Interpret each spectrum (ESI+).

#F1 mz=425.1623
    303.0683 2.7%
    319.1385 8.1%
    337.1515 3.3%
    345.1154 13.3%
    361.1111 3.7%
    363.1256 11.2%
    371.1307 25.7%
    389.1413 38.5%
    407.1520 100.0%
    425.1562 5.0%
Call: Neutral losses: H2O to 407.1520, 2 H2O to 389.1413, 3 H2O to 371.1307. Retention 596 s. CE 32.

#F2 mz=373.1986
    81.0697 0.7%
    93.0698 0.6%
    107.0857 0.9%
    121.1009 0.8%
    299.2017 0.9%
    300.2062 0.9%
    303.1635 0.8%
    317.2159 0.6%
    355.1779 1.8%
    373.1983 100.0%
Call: Tentative composition C20H30NaO5+. Retention 597 s. CE 32.
Assigned peaks: 81.0697 = C6H9+; 93.0698 = C7H9+; 107.0857 = C8H11+; 121.1009 = C9H13+; 299.2017 = C20H27O2+; 300.2062 = C18H29NaO2+•; 373.1983 = C20H30NaO5+ precursor

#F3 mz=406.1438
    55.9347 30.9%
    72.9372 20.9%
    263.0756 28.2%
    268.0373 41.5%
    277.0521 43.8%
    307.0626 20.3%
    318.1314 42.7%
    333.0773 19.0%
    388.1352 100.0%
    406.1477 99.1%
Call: Reads as iron adduct ion (FeC17H33NO4Cl+). This scan alone may not settle the call. Retention 597 s. CE 32.

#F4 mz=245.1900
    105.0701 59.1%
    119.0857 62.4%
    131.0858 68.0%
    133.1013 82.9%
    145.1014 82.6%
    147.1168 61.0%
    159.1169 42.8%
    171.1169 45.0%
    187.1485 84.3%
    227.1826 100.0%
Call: Small ions: 171.1169 C13H15+, 159.1169 C12H15+, 147.1168 C11H15+, 145.1014 C11H13+, 133.1013 C10H13+, 131.0858 C10H11+, 119.0857 C9H11+, 105.0701 C8H9+. Retention 597 s. CE 32.

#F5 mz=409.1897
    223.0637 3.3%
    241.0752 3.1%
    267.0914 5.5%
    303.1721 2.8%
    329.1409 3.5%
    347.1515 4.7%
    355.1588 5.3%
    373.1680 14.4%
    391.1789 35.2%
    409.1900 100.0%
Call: Likely metal adduct ion. Retention 598 s. CE 32.

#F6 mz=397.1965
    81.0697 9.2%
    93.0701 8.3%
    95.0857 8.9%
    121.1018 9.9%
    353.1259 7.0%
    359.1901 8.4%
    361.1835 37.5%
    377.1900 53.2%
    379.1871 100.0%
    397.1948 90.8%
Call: Neutral losses: H2O to 379.1871, HF to 377.1900. Small ions: 121.1018 C9H13+, 95.0857 C7H11+, 93.0701 C7H9+, 81.0697 C6H9+. Retention 599 s. CE 32.

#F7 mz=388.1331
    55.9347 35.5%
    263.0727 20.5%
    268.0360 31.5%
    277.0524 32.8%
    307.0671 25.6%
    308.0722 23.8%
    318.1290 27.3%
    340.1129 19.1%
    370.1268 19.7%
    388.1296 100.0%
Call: Reads as iron adduct ion (FeC17H31NO3Cl+). Retention 599 s. CE 32.

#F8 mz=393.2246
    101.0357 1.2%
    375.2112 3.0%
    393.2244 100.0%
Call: Composition C20H34NaO6+; not identified further. This scan alone may not settle the call. Retention 600 s. CE 32.

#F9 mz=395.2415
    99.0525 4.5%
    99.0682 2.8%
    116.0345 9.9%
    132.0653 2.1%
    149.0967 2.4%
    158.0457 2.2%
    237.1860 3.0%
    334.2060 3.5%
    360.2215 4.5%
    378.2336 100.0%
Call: Composition C20H36NaO6+; not identified further. This scan alone may not settle the call. Much of the strong signal is not assigned to this ion. Retention 600 s. CE 32.

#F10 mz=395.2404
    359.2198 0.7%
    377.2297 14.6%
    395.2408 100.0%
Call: Ion C20H36NaO6+, likely [M+Na]+ of C20H36O6; structure open. Retention 601 s. CE 32.
Assigned peaks: 377.2297 = C20H34NaO5+; 395.2408 = C20H36NaO6+ precursor

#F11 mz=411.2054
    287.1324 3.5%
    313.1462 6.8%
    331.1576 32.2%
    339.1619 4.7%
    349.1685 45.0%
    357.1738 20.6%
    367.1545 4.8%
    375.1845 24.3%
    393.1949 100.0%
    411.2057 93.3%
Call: Neutral losses: H2O to 393.1949, 2 H2O to 375.1845, 3 H2O to 357.1738. Retention 601 s. CE 32.

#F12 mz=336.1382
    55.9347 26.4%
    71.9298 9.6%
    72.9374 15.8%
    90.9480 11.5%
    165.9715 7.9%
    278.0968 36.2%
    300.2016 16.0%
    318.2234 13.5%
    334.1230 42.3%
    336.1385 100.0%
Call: Reads as iron adduct ion (FeC17H28O3+). Retention 601 s. CE 32.

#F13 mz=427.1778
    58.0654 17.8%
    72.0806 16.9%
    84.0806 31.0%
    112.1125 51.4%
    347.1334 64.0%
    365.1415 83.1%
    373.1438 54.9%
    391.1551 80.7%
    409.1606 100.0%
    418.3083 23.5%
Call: Small ions: 112.1125 C7H14N+, 84.0806 C5H10N+, 72.0806 C4H10N+, 58.0654 C3H8N+. Commonly read as 84.0806 (lysine or pipecolate immonium), though other structures fit. Retention 602 s. CE 32.

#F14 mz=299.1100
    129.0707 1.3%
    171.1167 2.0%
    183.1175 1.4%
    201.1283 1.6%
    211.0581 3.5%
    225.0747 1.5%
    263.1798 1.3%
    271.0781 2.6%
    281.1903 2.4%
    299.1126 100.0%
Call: Neutral losses: C2H4 to 271.0781. Small ions: 171.1167 C13H15+. Retention 602 s. CE 32.

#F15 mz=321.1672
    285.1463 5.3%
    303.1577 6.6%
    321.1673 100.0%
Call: Tentative composition C16H26NaO5+. Retention 603 s. CE 32.
Assigned peaks: 303.1577 = C16H24NaO4+; 321.1673 = C16H26NaO5+ precursor

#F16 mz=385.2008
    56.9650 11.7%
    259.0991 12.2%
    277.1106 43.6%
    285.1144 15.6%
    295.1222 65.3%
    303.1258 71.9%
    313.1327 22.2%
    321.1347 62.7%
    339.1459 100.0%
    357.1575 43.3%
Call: Composition C23H29O5+; not identified further. This scan alone may not settle the call. Much of the strong signal is not assigned to this ion. Retention 603 s. CE 32.

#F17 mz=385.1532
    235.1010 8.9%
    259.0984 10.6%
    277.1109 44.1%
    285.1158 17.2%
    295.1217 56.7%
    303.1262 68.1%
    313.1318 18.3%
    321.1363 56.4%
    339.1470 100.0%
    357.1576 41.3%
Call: Neutral losses: CO to 357.1576, CH2O2 to 339.1470, CH2O2 + H2O to 321.1363. Tentative formulas, best first: C17H26N2O6P+ 0.09. Retention 604 s. CE 32.

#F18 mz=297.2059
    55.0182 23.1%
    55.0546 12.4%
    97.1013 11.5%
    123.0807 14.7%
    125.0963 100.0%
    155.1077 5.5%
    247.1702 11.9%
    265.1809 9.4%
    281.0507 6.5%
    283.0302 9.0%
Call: Ion C17H29O4+, likely [M+H]+ of C17H28O4; structure open. Retention 604 s. CE 32.
Assigned peaks: 55.0182 = C3H3O+; 55.0546 = C4H7+; 97.1013 = C7H13+; 123.0807 = C8H11O+; 125.0963 = C8H13O+; 155.1077 = C9H15O2+; 247.1702 = C16H23O2+; 265.1809 = C16H25O3+

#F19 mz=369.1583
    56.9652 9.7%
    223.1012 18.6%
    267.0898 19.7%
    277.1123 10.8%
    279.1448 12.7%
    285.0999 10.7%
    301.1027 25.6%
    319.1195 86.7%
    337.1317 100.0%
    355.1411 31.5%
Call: Neutral losses: CH4O to 337.1317, C6H10O4 to 223.1012. Retention 604 s. CE 32.

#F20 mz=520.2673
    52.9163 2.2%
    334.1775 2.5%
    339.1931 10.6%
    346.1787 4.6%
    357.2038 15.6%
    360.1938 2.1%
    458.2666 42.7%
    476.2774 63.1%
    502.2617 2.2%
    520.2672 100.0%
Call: Ion C29H39NNaO6+, likely [M+Na]+ of C29H39NO6; structure open. Retention 605 s. CE 32.
Assigned peaks: 339.1931 = C20H28NaO3+; 346.1787 = C21H25NNaO2+; 357.2038 = C20H30NaO4+; 458.2666 = C28H37NNaO3+; 476.2774 = C28H39NNaO4+; 520.2672 = C29H39NNaO6+ precursor

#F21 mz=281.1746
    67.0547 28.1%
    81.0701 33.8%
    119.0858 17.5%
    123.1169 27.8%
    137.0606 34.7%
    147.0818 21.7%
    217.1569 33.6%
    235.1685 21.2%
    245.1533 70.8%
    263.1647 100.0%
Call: Ion C16H25O4+, likely [M+H]+ of C16H24O4; structure open. Retention 605 s. CE 32.
Structure candidates, most likely first: 31% CC1CCCC=CC2CC(O)CC2C(O)C=CC(=O)O1 as [M+H]+; 4% Tetranor-PGE1, CCCCCC(O)C=CC1C(O)CC(=O)C1CCC(=O)O as [M+H-H2O]+; 65% none of these
Assigned peaks: 67.0547 = C5H7+; 81.0701 = C6H9+; 119.0858 = C9H11+; 123.1169 = C9H15+; 137.0606 = C8H9O2+; 235.1685 = C15H23O2+; 245.1533 = C16H21O2+; 263.1647 = C16H23O3+

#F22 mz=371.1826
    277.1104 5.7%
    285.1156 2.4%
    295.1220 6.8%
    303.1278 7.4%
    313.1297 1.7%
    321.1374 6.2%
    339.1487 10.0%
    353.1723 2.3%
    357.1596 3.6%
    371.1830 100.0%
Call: Composition C20H28NaO5+; not identified further. This scan alone may not settle the call. Retention 605 s. CE 32.

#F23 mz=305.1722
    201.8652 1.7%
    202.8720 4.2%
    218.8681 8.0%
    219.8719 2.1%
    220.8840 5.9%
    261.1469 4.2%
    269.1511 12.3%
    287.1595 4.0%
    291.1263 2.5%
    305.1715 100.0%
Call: Tentative composition C16H26NaO4+. This ion alone may not settle the call. Retention 605 s. CE 32.

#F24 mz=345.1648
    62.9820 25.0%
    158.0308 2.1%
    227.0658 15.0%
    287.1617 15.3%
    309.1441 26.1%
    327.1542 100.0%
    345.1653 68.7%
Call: Neutral losses: H2O to 327.1542, 2 H2O to 309.1441. Retention 605 s. CE 32.

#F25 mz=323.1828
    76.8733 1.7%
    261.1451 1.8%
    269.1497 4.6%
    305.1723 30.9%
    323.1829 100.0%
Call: Tentative composition C16H28NaO5+. Retention 606 s. CE 32.
Structure candidates for C16H28O5 [M+Na]+, most likely first: 38% Tetranor-PGF1alpha, CCCCCC(O)C=CC1C(O)CC(O)C1CCC(=O)O; 62% none of these
Assigned peaks: 305.1723 = C16H26NaO4+; 323.1829 = C16H28NaO5+ precursor

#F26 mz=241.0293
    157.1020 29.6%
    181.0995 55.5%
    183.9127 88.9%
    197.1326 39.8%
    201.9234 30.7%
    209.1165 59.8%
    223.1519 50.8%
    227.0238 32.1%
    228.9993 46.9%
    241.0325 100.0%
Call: Composition C12H10NaO2S+; not identified further. This ion alone may not settle the call. Much of the strong signal is not assigned to this ion. Retention 607 s. CE 32.

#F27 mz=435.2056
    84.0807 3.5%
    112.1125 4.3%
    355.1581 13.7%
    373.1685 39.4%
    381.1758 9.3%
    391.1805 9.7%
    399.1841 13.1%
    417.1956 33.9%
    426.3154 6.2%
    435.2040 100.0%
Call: Neutral losses: H2O to 417.1956, 2 H2O to 399.1841. Small ions: 112.1125 C7H14N+, 84.0807 C5H10N+. Tentative formulas, best first: C21H31N4O4S+ 0.42; C15H32N4NaO9+ 0.10. Retention 608 s. CE 32.

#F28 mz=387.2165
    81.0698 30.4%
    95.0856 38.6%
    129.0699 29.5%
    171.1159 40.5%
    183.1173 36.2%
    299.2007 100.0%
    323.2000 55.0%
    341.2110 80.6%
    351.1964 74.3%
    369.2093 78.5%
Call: Tentative composition C23H31O5+. The spectrum may be mixed. Retention 608 s. CE 32.
Structure candidates for C23H30O5 [M+H]+, most likely first: 26% Hyrcanogenin, CC12CCC3C(CCC4=CC(O)CCC43C=O)C1(O)CCC2C1=CC(=O)OC1; 9% CC12CCC3C(CCC4CC(O)C(O)CC43C=O)C1=CCC2C1=CC(=O)OC1; 4% CC12CCC3C(CCC4(O)CC(O)CCC34C=O)C1=CCC2C1=CC(=O)OC1; 61% none of these
Assigned peaks: 81.0698 = C6H9+; 95.0856 = C7H11+; 129.0699 = C10H9+; 183.1173 = C14H15+; 299.2007 = C20H27O2+; 323.2000 = C22H27O2+; 341.2110 = C22H29O3+; 351.1964 = C23H27O3+

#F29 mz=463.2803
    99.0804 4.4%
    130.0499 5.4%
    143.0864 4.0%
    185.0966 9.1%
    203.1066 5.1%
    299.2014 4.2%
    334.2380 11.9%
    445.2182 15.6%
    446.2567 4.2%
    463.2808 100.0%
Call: Tentative composition C25H39N2O6+. This ion alone may not settle the call. Retention 609 s. CE 32.
Assigned peaks: 99.0804 = C6H11O+; 130.0499 = C5H8NO3+; 143.0864 = C11H11+; 185.0966 = C13H13O+; 203.1066 = C13H15O2+; 299.2014 = C20H27O2+; 334.2380 = C20H32NO3+; 463.2808 = C25H39N2O6+ precursor

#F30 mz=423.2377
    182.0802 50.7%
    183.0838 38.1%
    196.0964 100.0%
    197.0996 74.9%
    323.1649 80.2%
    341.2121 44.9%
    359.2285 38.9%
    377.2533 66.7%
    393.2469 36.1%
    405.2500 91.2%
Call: Tentative composition C23H35O7+. This scan alone may not settle the call. The spectrum may be mixed. Retention 611 s. CE 32.

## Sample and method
Source: Homo sapiens
Acquired on: Thermo Q Exactive HF-X Orbitrap
Clinical group: low semen quality
Birth outcome: Live birth
Material: seminal plasma
Sample: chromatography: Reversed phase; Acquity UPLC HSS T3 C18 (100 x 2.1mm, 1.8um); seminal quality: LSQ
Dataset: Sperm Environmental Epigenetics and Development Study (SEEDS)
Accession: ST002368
